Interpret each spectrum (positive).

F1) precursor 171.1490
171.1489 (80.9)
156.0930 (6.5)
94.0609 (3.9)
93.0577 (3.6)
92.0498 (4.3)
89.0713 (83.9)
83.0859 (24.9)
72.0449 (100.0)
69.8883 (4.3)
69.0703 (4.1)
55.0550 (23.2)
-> Likely formula C9H18N2O ([M+H]+, ion C9H19N2O+). Estimated probability 0.89. Retention 0.0 min.
Structure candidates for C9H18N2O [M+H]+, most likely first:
28% 3-Cyclohexyl-1,1-dimethylurea, CN(C)C(=O)NC1CCCCC1
72% none of these
Annotated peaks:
171.1489: precursor
92.0498: C6H6N+
89.0713: C3H9N2O+
83.0859: C6H11+
72.0449: C3H6NO+
69.0703: C5H9+
55.0550: C4H7+

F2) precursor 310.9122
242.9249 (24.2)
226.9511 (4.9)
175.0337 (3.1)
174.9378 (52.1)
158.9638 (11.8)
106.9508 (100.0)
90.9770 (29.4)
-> Reads as inorganic or metal-containing ion. Estimated probability 0.80. Retention 0.3 min.

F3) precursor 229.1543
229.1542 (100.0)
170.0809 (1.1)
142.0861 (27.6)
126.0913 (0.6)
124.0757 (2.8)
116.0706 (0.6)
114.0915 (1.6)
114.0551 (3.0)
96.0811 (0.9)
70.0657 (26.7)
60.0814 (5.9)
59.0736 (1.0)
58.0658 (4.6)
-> Likely Tmap, CC(C(=O)N1CCCC1C(=O)[O-])[N+](C)(C)C (C11H21N2O3, [M]+). Likely class: Carboxylic acids and derivatives. Estimated probability 0.70. Retention 0.7 min.
Structure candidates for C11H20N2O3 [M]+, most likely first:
70% Tmap, CC(C(=O)N1CCCC1C(=O)[O-])[N+](C)(C)C
30% none of these
Annotated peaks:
229.1542: precursor
142.0861: C7H12NO2+
124.0757: C7H10NO+
114.0915: C6H12NO+
114.0551: C5H8NO2+
70.0657: C4H8N+ pyrrolinium (proline/pyrrolidine immonium)
60.0814: C3H10N+ protonated trimethylamine
58.0658: C3H8N+

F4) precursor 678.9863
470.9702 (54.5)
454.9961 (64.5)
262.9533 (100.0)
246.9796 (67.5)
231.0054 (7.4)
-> Reads as inorganic or metal-containing ion. Estimated probability 0.80. Retention 0.7 min.

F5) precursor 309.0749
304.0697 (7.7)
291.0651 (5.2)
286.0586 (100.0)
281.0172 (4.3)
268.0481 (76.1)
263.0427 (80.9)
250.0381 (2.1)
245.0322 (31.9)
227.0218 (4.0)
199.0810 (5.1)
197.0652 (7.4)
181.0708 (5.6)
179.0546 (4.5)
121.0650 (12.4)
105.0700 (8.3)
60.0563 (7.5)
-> Low-mass fragments fit 121.0650 C8H9O+, 105.0700 C8H9+. Retention 0.7 min.

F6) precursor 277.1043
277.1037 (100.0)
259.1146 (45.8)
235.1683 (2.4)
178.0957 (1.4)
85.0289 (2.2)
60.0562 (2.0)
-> Best ion formula, uncertain: C10H22KO6+. Another ion of the same compound would help confirm this. Retention 0.7 min.

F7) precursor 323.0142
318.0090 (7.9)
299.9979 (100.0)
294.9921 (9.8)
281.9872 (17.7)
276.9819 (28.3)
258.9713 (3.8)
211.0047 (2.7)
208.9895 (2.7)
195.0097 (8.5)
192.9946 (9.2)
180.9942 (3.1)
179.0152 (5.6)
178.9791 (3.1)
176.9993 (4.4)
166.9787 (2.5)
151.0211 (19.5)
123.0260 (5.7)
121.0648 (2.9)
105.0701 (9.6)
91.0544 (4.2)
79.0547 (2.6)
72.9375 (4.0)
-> Likely iron adduct ion: FeC12H15N2O3S+. Estimated probability 0.56. Retention 0.7 min.

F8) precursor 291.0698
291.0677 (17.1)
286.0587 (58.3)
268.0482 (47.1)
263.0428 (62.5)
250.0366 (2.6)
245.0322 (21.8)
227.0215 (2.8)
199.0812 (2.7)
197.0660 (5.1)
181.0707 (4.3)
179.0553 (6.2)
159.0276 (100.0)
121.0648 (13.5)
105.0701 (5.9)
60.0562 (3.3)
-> Best ion formula, uncertain: C10H12N4NaO5+. Some main peaks are unassigned, so the spectrum may be mixed. Retention 0.8 min.

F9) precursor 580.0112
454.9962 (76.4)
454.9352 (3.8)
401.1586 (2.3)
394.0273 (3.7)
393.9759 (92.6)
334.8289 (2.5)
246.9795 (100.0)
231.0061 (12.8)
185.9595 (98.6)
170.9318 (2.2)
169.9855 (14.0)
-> Reads as inorganic or metal-containing ion. Estimated probability 0.80. Retention 0.9 min.

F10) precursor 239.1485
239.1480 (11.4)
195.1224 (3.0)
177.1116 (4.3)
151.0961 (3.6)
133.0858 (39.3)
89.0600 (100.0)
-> Likely pentaethylene glycol, OCCOCCOCCOCCOCCO (C10H22O6, [M+H]+). Likely class: Organooxygen compounds. Estimated probability 0.90. Retention 0.9 min.
Structure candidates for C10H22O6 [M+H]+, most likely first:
90% pentaethylene glycol, OCCOCCOCCOCCOCCO
10% none of these
Annotated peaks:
239.1480: precursor
89.0600: C4H9O2+ (piece *CCOCCO)

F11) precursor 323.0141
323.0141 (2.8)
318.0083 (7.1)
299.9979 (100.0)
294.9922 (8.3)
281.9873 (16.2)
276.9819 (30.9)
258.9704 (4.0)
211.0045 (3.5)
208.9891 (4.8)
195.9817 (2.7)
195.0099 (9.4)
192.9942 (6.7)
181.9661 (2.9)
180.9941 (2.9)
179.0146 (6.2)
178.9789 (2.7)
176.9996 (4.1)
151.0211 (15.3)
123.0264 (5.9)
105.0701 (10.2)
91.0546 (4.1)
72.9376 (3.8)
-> Likely iron adduct ion: FeC12H15N2O3S+. Estimated probability 0.56. Retention 1.0 min.

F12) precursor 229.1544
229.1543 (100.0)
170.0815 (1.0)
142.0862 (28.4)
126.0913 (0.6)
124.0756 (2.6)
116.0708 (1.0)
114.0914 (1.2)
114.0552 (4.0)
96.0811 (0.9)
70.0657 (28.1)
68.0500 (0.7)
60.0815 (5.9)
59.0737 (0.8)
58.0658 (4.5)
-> Likely Tmap, CC(C(=O)N1CCCC1C(=O)[O-])[N+](C)(C)C (C11H21N2O3, [M]+). Likely class: Carboxylic acids and derivatives. Estimated probability 0.70. Retention 1.0 min.
Structure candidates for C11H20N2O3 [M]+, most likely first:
70% Tmap, CC(C(=O)N1CCCC1C(=O)[O-])[N+](C)(C)C
30% none of these
Annotated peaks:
229.1543: precursor
142.0862: C7H12NO2+
124.0756: C7H10NO+
114.0914: C6H12NO+
114.0552: C5H8NO2+
70.0657: C4H8N+ pyrrolinium (proline/pyrrolidine immonium)
60.0815: C3H10N+ protonated trimethylamine
58.0658: C3H8N+

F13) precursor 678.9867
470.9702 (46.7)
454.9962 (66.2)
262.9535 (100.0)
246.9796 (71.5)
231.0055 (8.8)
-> Reads as inorganic or metal-containing ion. Estimated probability 0.80. Retention 1.1 min.

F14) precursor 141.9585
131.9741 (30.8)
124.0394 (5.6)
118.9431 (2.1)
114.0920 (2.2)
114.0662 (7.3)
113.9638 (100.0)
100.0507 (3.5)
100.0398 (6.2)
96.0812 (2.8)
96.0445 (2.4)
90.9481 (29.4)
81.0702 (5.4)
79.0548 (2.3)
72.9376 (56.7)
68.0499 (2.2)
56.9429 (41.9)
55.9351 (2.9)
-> Reads as inorganic or metal-containing ion. Estimated probability 0.80. Retention 1.1 min.

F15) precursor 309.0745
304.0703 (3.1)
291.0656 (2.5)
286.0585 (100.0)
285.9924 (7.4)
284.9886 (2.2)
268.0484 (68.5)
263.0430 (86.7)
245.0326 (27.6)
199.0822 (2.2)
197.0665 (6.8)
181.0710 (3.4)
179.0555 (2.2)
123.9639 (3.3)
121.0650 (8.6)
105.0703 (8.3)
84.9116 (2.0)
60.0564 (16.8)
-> Low-mass fragments fit 121.0650 C8H9O+, 105.0703 C8H9+. Retention 1.1 min.

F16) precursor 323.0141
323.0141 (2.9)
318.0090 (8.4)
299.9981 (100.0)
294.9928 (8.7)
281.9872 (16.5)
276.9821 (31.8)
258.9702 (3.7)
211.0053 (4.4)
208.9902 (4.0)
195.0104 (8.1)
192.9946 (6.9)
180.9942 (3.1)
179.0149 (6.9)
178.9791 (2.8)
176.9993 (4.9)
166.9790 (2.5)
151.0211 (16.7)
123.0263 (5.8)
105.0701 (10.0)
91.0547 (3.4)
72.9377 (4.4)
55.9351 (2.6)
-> Likely iron adduct ion: FeC12H15N2O3S+. Estimated probability 0.56. Retention 1.2 min.

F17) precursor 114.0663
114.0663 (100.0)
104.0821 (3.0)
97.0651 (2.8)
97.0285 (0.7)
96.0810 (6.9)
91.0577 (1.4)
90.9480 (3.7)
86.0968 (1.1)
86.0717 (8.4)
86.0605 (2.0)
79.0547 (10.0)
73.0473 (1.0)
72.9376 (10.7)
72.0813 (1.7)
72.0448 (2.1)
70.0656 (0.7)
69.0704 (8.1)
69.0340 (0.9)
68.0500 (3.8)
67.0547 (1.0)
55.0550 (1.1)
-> Ion formula C4H8N3O+; adduct and structure open. Retention 1.3 min.

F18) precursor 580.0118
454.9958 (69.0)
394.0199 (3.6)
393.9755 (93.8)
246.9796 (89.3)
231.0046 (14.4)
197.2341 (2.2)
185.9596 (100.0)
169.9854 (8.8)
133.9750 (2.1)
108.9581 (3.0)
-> Reads as inorganic or metal-containing ion. Estimated probability 0.80. Retention 1.4 min.

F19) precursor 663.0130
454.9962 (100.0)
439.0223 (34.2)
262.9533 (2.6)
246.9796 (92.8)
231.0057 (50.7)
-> Tentative formulas, best first: C28H17NaO16P+ (score 0.22, explains 100%); C23H21O19P2+ (score 0.15, explains 100%). Retention 1.4 min.

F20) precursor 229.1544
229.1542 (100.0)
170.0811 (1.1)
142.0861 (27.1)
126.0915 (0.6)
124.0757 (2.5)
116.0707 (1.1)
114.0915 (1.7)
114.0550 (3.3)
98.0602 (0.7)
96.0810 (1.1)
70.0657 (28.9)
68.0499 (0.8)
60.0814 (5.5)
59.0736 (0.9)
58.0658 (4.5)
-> Likely Tmap, CC(C(=O)N1CCCC1C(=O)[O-])[N+](C)(C)C (C11H21N2O3, [M]+). Likely class: Carboxylic acids and derivatives. Estimated probability 0.70. Retention 1.4 min.
Structure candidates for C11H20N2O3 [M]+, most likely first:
70% Tmap, CC(C(=O)N1CCCC1C(=O)[O-])[N+](C)(C)C
30% none of these
Annotated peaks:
229.1542: precursor
142.0861: C7H12NO2+
124.0757: C7H10NO+
114.0915: C6H12NO+
114.0550: C5H8NO2+
70.0657: C4H8N+ pyrrolinium (proline/pyrrolidine immonium)
60.0814: C3H10N+ protonated trimethylamine
58.0658: C3H8N+

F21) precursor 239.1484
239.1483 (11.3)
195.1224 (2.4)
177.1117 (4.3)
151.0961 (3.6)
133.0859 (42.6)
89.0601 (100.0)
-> Likely pentaethylene glycol, OCCOCCOCCOCCOCCO (C10H22O6, [M+H]+). Likely class: Organooxygen compounds. Estimated probability 0.90. Retention 1.5 min.
Structure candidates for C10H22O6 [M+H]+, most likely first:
90% pentaethylene glycol, OCCOCCOCCOCCOCCO
10% none of these
Annotated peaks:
239.1483: precursor
89.0601: C4H9O2+ (piece *CCOCCO)

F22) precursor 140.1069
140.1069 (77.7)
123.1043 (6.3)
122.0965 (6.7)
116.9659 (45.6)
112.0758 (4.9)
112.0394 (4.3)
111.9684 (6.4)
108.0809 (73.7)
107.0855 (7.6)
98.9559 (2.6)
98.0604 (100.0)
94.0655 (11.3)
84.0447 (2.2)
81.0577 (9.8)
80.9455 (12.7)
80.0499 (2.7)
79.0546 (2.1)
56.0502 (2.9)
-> Likely formula C8H13NO ([M+H]+, ion C8H14NO+). Estimated probability 0.88. Retention 1.5 min.
Structure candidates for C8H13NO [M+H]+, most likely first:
7% CC1=CC(=NO)C(C)CC1 (in silico)
4% N-(3,5-dimethylcyclohex-2-en-1-ylidene)hydroxylamine, CC1=CC(=NO)CC(C)C1
4% CC1=CC=CC(C)(C)N1O (in silico)
85% none of these
Annotated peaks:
140.1069: precursor
122.0965: C8H12N+
112.0758: C6H10NO+
108.0809: C7H10N+
98.0604: C5H8NO+
94.0655: C6H8N+

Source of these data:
Acquired on: q-exactive plus
Run type: pooled QC
Title: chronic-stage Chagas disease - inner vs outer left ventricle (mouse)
